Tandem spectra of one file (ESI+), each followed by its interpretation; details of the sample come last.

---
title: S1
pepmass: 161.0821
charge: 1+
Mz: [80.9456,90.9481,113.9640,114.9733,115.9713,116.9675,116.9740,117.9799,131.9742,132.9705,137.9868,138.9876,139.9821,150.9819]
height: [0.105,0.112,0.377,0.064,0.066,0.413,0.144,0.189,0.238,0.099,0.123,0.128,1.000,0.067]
Likely inorganic or metal-containing ion. RT 0.2 min.

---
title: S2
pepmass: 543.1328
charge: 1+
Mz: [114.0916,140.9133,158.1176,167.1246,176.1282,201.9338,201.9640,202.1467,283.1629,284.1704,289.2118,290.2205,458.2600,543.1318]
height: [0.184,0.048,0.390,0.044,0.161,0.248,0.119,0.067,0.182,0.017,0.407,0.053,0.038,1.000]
Tentative composition C25H27ClF3N2O4S+. RT 0.3 min.
Annotated peaks: 543.1318 C25H27ClF3N2O4S+ (precursor) | 176.1282 C8H18NO3+ | 158.1176 C8H16NO2+ | 114.0916 C6H12NO+

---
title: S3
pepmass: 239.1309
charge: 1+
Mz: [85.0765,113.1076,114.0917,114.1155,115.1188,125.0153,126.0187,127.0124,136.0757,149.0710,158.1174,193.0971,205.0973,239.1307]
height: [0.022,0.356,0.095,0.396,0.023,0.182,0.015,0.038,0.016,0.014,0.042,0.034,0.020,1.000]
Formula candidates: C13H20ClN2+, score 0.21. Low-mass fragments fit 113.1076 C6H13N2+, 85.0765 C4H9N2+. RT 0.5 min.

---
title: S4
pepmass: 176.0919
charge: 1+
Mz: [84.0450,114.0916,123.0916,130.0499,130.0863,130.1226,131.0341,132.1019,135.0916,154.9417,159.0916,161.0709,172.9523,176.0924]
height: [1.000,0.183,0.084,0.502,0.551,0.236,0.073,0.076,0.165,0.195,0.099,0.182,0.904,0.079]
Tentatively Poly(gamma-ethyl L-glutamate), CCOC(=O)CCC(N)C(=O)O (C7H13NO4, [M+H]+). Class: Carboxylic acids and derivatives. RT 0.5 min.
Annotated peaks: 176.0924 C7H14NO4+ (precursor) | 132.1019 C6H14NO2+ | 131.0341 C5H7O4+ | 130.0863 C6H12NO2+ | 130.0499 C5H8NO3+ | 114.0916 C6H12NO+ | 84.0450 C4H6NO+
Structure candidates for C7H13NO4 [M+H]+, most likely first: Poly(gamma-ethyl L-glutamate), CCOC(=O)CCC(N)C(=O)O (52%) | none of these (48%)

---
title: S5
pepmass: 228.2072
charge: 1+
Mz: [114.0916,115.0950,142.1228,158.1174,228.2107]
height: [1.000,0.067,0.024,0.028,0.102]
Tentative composition C12H26N3O+. RT 0.5 min.
Annotated peaks: 114.0916 C6H12NO+

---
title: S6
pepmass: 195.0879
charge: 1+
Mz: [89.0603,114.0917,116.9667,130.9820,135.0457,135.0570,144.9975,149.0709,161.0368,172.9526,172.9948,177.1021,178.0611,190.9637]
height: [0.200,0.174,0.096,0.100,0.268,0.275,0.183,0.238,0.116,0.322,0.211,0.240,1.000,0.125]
Ion formula C8H11N4O2+; adduct and structure open. RT 0.7 min.

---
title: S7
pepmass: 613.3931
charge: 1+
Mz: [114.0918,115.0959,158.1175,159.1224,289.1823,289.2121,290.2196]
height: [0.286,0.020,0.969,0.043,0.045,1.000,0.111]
Unknown. RT 0.9 min.

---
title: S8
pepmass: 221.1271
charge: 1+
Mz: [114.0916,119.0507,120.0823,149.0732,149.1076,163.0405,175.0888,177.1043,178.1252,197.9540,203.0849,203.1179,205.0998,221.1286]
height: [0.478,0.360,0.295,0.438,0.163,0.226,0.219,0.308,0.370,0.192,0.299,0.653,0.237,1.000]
Tentative composition C12H17N2O2+. Another ion of the same compound would help confirm this. RT 1.0 min.

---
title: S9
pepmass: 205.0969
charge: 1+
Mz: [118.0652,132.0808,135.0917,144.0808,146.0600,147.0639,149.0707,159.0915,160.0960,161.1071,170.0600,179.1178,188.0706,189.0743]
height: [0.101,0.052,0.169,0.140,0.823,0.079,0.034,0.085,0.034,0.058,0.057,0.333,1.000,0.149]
[M+H]+ of C11H12N2O2, probably Tryptophan, NC(Cc1c[nH]c2ccccc12)C(=O)O. Class: Indoles and derivatives. RT 1.1 min.
Annotated peaks: 188.0706 C11H10NO2+ | 170.0600 C11H8NO+ | 161.1071 C10H13N2+ | 159.0915 C10H11N2+ tryptophan immonium | 146.0600 C9H8NO+ | 144.0808 C10H10N+ | 135.0917 C8H11N2+ | 132.0808 C9H10N+ from *Cc1c[nH]c2ccccc12 | 118.0652 C8H8N+ from *c1c[nH]c2ccccc12
Structure candidates for C11H12N2O2 [M+H]+, most likely first: Tryptophan, NC(Cc1c[nH]c2ccccc12)C(=O)O (82%) | none of these (18%)

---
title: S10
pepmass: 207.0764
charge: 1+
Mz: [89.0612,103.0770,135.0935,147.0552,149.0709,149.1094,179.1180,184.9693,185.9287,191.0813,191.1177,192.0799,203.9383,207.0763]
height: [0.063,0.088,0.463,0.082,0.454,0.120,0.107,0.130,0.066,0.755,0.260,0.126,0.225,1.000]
Tentative composition C10H11N2O3+. This spectrum alone may not be enough to confirm it. RT 1.2 min.

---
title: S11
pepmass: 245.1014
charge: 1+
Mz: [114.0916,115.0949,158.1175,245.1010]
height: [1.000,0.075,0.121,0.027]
Tentative composition C10H14N4NaO2+. A better scan would help confirm this. RT 1.3 min.
Annotated peaks: 245.1010 C10H14N4NaO2+ (precursor) | 114.0916 C6H12NO+

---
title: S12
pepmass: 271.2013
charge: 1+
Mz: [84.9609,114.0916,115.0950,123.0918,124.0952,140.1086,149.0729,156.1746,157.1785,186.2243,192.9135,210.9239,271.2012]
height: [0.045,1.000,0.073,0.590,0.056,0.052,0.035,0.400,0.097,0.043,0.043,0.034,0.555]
Tentative composition C14H27N2O3+. RT 1.4 min.
Annotated peaks: 271.2012 C14H27N2O3+ (precursor) | 156.1746 C10H22N+ | 140.1086 C8H14NO+ | 123.0918 C7H11N2+ | 114.0916 C6H12NO+

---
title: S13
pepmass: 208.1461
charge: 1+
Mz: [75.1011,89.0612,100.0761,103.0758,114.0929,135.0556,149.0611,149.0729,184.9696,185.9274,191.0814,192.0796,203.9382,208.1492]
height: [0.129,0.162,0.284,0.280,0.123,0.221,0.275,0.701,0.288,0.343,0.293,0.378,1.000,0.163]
Mass differences fit C3H9N to 149.0729. Low-mass fragments fit 114.0929 C6H12NO+. RT 1.5 min.

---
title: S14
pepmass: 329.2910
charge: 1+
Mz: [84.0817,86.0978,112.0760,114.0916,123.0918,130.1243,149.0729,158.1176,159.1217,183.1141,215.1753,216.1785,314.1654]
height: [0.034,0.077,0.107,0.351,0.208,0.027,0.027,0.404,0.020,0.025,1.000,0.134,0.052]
Formula candidates: C17H37N4O2+, score 0.19. Low-mass fragments fit 123.0918 C7H11N2+, 86.0978 C5H12N+. RT 1.7 min.

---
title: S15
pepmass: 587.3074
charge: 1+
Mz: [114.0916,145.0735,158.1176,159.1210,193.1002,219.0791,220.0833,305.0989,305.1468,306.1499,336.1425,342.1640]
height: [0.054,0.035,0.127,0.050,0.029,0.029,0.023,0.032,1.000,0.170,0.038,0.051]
C28H44N4NaO8+; most likely C14H22N2O4 as [2M+Na]+. No structure assigned. Class: Benzene and substituted derivatives. Another ion of the same compound would help confirm this. RT 1.8 min.
Annotated peaks: 342.1640 C13H25N3NaO6+ | 158.1176 C8H16NO2+ | 114.0916 C6H12NO+

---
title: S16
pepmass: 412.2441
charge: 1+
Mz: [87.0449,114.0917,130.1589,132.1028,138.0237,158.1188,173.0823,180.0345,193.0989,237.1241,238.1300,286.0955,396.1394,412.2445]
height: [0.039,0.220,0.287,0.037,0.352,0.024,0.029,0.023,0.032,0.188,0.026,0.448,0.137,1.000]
Formula candidates: C18H39NO7P+, score 0.12. Low-mass fragments fit 158.1188 C8H16NO2+, 132.1028 C6H14NO2+, 130.1589 C8H20N+, 87.0449 C4H7O2+. RT 1.8 min.

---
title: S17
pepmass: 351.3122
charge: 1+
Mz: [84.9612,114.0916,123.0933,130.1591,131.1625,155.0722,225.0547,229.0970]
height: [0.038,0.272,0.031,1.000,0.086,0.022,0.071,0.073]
Formula candidates: C20H39N4O+, score 0.13. Low-mass fragments fit 130.1591 C8H20N+. RT 2.0 min.

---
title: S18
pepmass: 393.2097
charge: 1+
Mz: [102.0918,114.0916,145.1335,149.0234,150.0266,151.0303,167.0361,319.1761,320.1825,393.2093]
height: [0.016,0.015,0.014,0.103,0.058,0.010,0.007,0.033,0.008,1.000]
Tentatively Octaethylene glycol, OCCOCCOCCOCCOCCOCCOCCOCCO (C16H34O9, [M+Na]+). Another ion of the same compound would help confirm this. RT 2.1 min.
Annotated peaks: 393.2093 C16H34NaO9+ (precursor) | 319.1761 C15H27O7+ | 149.0234 C8H5O3+

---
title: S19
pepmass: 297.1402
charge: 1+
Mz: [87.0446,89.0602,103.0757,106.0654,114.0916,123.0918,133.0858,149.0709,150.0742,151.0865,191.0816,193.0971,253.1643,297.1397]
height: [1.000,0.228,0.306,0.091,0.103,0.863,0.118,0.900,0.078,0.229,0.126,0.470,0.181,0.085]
Possibly a dimer of the ion at 149.0709. Low-mass fragments fit 123.0918 C7H11N2+, 106.0654 C7H8N+, 89.0602 C4H9O2+, 87.0446 C4H7O2+. RT 2.3 min.

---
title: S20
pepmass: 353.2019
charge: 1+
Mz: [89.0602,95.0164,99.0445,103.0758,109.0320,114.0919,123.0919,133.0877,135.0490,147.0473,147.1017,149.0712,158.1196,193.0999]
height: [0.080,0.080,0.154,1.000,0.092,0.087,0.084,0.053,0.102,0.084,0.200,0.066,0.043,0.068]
Low-mass fragments fit 123.0919 C7H11N2+, 89.0602 C4H9O2+. RT 2.6 min.

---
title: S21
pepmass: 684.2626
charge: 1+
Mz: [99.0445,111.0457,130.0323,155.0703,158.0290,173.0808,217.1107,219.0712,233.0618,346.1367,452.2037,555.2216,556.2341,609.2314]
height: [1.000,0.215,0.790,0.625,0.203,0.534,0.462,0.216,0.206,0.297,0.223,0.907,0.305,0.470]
Tentative composition C27H46N3O15S+. RT 2.6 min.
Annotated peaks: 609.2314 C25H41N2O13S+ | 452.2037 C21H30N3O8+ | 219.0712 C12H13NOS+• | 217.1107 C13H15NO2+• | 173.0808 C8H13O4+ | 158.0290 C2H8NO7+ | 130.0323 C5H8NOS+ | 99.0445 C5H7O2+
Structure candidates for C27H45N3O15S [M+H]+, most likely first: NC(CCC(=O)NC(CSCCC(=O)OCCOCCOCCOCCOC(=O)CCCCC(=O)O)C(=O)NCC(=O)O)C(=O)O (in silico) (20%) | none of these (80%)

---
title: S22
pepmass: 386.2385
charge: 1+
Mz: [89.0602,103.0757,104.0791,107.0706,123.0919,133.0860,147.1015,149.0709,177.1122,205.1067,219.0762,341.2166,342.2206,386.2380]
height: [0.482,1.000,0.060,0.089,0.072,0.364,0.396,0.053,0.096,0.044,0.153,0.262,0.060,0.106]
C16H36NO9+; most likely C16H32O9 as [M+NH4]+. No structure assigned. Class: Carboxylic acids and derivatives. RT 2.7 min.
Annotated peaks: 386.2380 C16H36NO9+ (precursor) | 341.2166 C15H33O8+ | 205.1067 C9H17O5+ | 177.1122 C8H17O4+ | 147.1015 C7H15O3+ | 133.0860 C6H13O3+ | 107.0706 C4H11O3+ | 103.0757 C5H11O2+ | 89.0602 C4H9O2+
Structure candidates for C16H32O9 [M+NH4]+, most likely first: COCCOCCOCCOCCOCCOCCOCCOC=O (49%) | COCCOCCOCCOCCOCCOCCOCCC(=O)O (17%) | none of these (34%)

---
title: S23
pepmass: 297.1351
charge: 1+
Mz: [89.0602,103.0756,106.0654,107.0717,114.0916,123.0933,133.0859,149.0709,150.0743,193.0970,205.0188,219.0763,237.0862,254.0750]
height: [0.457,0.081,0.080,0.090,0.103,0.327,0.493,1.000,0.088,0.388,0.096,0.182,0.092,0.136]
Possibly a dimer of the ion at 149.0709. Low-mass fragments fit 106.0654 C7H8N+, 89.0602 C4H9O2+. RT 2.8 min.

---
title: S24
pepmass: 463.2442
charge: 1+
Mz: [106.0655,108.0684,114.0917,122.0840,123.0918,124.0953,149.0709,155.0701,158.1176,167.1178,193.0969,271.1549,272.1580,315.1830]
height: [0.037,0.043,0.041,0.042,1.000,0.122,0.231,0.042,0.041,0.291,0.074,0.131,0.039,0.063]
C25H31N6O3+; most likely C25H30N6O3 as [M+H]+. No structure assigned. Class: Benzene and substituted derivatives. RT 3.1 min.
Annotated peaks: 315.1830 C17H23N4O2+ | 271.1549 C15H19N4O+ | 193.0969 C10H13N2O2+ | 167.1178 C9H15N2O+ | 158.1176 C8H16NO2+ | 149.0709 C8H9N2O+ | 123.0918 C7H11N2+ | 114.0917 C6H12NO+

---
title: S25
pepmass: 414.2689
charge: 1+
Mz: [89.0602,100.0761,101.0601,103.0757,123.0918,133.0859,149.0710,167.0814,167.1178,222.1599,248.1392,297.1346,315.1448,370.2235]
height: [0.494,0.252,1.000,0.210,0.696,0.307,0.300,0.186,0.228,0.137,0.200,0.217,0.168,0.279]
Tentative composition C18H40NO9+. RT 3.3 min.
Annotated peaks: 133.0859 C6H13O3+ | 103.0757 C5H11O2+ | 101.0601 C5H9O2+ | 89.0602 C4H9O2+

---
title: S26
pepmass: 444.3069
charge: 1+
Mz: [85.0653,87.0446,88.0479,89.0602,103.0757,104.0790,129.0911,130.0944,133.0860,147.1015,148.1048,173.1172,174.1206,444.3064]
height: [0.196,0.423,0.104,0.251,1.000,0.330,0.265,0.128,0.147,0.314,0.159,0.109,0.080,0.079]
Tentative composition C20H44NO9+. The selected precursor is its M+2 isotope peak. RT 3.3 min.

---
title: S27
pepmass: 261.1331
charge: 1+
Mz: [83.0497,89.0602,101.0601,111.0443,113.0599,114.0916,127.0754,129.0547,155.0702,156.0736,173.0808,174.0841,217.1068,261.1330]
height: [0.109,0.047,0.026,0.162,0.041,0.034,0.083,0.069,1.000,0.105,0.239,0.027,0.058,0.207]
Probably not a sample metabolite as such: magnesium adduct ion, MgC12H19N3O2+. RT 3.5 min.

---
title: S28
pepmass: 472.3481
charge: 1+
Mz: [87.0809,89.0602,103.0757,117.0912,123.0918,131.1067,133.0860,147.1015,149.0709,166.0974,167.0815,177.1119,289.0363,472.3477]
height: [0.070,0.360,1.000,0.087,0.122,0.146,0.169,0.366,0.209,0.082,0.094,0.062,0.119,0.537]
C22H50NO9+; most likely C22H46O9 as [M+NH4]+. No structure assigned. RT 3.5 min.
Annotated peaks: 472.3477 C22H50NO9+ (precursor) | 177.1119 C8H17O4+ | 147.1015 C7H15O3+ | 133.0860 C6H13O3+ | 131.1067 C7H15O2+ | 117.0912 C6H13O2+ | 103.0757 C5H11O2+ | 89.0602 C4H9O2+ | 87.0809 C5H11O+
Structure candidates for C22H46O9 [M+NH4]+, most likely first: CC(C)OCCOCCOCCOCCOCCOCCOCCOCCOC(C)C (9%) | CCC(C)COCCOCCOCCOCCOCCOCCOCCOCCOC (9%) | CCCCCOCCOCCOCCOCCOCCOCCOCCOCCOC (7%) | none of these (75%)

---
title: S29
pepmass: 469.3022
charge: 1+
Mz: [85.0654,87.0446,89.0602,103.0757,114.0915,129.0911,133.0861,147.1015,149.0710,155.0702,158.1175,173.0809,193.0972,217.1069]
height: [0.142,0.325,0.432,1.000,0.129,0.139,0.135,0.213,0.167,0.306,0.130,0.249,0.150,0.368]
Tentative composition C22H45O10+. Another ion of the same compound would help confirm this. RT 3.5 min.
Annotated peaks: 217.1069 C10H17O5+ | 173.0809 C8H13O4+ | 147.1015 C7H15O3+ | 133.0861 C6H13O3+ | 129.0911 C7H13O2+ | 103.0757 C5H11O2+ | 89.0602 C4H9O2+ | 87.0446 C4H7O2+ | 85.0654 C5H9O+

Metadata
Source: Homo sapiens
Acquired on: Q Exactive
Study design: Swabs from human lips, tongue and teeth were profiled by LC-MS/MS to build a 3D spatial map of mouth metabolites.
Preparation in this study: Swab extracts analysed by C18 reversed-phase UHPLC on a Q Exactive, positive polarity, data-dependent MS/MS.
Method: C18 RP-UHPLC, Q Exactive, positive mode
Material: mouth swab
Study: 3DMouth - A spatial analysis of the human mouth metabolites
